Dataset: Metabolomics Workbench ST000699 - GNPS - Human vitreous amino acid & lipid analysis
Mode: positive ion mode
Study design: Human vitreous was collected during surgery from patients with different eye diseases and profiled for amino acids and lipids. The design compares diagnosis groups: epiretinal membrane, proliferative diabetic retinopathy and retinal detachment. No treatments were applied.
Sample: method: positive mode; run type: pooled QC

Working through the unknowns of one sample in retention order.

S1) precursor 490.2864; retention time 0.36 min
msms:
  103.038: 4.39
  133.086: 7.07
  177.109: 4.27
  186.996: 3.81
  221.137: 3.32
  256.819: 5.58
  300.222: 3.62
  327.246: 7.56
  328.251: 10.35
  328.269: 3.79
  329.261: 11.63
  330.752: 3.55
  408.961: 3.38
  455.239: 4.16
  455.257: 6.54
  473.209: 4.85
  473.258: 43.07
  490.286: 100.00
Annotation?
Small ions: 103.038 C4H7O3+.

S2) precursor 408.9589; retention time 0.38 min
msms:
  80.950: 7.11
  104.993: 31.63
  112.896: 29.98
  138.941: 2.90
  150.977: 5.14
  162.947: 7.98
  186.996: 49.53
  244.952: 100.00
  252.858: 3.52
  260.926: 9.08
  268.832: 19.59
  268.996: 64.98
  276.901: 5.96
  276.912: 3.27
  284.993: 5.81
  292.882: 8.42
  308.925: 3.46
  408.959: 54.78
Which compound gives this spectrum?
Probably not a sample metabolite as such: salt cluster ion, C8H12O8ClNa6+. (p = 0.92)

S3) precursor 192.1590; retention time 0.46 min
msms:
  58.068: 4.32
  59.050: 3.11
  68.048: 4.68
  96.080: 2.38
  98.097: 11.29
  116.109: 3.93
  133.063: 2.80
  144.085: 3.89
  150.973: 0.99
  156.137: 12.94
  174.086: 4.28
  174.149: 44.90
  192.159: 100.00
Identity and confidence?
Ion formula probably C9H22NO3+. The call may need more than this one scan. (p = 0.67).
Candidates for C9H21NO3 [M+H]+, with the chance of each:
  Triisopropanolamine, CC(O)CN(CC(C)O)CC(C)O: 33%
  not listed: 67%
Peaks:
  m/z 98.097 C6H12N+ (C3H10O3 lost)
  m/z 156.137 C9H18NO+ (2 H2O lost)
  m/z 174.149 C9H20NO2+ (H2O lost)
  m/z 192.159 C9H22NO3+ precursor

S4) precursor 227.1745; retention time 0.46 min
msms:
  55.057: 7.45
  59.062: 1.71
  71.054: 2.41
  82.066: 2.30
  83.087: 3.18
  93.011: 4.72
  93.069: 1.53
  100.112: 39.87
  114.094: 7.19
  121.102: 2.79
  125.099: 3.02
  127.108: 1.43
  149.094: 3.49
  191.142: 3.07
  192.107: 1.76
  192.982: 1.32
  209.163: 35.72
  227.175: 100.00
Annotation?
Ion formula probably C12H23N2O2+. The call may need more than this one scan.

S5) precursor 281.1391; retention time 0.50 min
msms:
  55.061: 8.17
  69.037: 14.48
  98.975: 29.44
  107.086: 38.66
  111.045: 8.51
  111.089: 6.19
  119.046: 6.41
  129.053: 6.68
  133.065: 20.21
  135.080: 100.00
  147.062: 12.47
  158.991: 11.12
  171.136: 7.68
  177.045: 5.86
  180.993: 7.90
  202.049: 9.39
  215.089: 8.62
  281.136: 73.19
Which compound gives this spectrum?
Ion C15H21O5+, likely [M+H]+ of C15H20O5; structure open. A better scan would help confirm this. (p = 0.74).
Peaks:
  m/z 107.086 C8H11+ (C7H10O5 lost)
  m/z 111.045 C6H7O2+ (C9H14O3 lost)
  m/z 133.065 C9H9O+ (C6H12O4 lost)
  m/z 135.080 C9H11O+ (C6H10O4 lost)
  m/z 281.136 C15H21O5+ precursor

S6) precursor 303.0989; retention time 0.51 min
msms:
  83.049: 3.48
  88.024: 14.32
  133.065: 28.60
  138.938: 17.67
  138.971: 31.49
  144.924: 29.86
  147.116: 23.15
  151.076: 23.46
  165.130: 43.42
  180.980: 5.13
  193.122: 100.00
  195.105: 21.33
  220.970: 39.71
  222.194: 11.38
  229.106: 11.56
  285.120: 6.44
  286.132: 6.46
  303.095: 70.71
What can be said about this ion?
Small ions: 151.076 C9H11O2+, 147.116 C11H15+.

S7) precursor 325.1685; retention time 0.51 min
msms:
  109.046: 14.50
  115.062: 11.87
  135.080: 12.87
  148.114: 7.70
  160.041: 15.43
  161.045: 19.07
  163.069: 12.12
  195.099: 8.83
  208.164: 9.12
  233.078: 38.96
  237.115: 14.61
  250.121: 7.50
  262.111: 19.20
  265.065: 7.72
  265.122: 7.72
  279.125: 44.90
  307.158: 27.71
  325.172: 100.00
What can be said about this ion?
Ion formula probably C20H22FN2O+. A better scan would help confirm this.

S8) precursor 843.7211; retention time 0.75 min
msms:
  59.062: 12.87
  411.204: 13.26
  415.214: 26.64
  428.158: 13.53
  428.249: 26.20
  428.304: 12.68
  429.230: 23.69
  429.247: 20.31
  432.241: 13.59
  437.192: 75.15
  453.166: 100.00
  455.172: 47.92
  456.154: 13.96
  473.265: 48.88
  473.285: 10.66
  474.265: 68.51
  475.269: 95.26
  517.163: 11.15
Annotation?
Ion formula probably C57H95O4+.

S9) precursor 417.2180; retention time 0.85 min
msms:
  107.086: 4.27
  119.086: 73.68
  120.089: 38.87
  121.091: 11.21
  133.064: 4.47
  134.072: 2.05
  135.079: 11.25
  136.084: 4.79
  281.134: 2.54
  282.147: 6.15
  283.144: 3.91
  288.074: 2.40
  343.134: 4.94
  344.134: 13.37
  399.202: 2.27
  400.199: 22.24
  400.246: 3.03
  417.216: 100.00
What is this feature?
Small ions: 119.086 C9H11+, 107.086 C8H11+.

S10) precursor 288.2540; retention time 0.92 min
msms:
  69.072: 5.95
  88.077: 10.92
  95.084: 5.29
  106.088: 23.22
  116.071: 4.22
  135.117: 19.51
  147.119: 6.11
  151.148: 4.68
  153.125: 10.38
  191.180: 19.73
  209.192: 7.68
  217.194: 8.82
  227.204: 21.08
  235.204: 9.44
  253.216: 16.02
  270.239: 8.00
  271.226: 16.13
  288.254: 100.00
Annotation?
Small ions: 116.071 C5H10NO2+, 88.077 C4H10NO+.

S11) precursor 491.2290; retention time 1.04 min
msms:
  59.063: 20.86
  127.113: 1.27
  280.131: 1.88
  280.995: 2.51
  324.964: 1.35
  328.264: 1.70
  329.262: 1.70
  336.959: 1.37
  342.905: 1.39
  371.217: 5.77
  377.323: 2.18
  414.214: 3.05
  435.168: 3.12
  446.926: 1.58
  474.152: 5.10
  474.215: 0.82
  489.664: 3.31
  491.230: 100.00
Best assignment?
Mass differences fit C4H8 to 435.168. Small ions: 127.113 C8H15O+.

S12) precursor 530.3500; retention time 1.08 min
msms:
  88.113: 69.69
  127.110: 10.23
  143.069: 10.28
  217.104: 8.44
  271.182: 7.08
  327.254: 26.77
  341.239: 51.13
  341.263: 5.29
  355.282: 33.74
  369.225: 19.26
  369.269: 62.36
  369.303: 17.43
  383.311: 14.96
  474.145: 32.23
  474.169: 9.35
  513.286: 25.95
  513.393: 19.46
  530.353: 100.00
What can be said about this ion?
Small ions: 88.113 C5H14N+.

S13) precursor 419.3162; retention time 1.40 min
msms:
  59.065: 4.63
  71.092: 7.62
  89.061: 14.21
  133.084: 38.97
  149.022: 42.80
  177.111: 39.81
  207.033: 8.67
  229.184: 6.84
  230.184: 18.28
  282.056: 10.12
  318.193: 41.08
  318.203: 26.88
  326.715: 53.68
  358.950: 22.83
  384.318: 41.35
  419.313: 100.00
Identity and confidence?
Ion formula probably C26H43O4+. The call may need more than this one scan.

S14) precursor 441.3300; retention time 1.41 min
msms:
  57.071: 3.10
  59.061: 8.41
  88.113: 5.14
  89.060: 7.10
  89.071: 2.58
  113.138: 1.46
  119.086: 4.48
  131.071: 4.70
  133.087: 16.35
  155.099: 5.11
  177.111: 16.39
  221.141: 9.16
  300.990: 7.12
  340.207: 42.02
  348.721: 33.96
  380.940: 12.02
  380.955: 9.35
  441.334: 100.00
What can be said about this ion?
Small ions: 131.071 C6H11O3+, 119.086 C9H11+, 89.071 C3H9N2O+, 89.060 C4H9O2+, 59.061 C2H7N2+, 57.071 C4H9+.

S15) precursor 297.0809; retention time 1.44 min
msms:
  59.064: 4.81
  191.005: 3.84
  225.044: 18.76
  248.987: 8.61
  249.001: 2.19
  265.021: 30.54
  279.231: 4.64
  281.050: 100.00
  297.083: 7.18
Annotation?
Likely siloxane background ion. (p = 0.95)
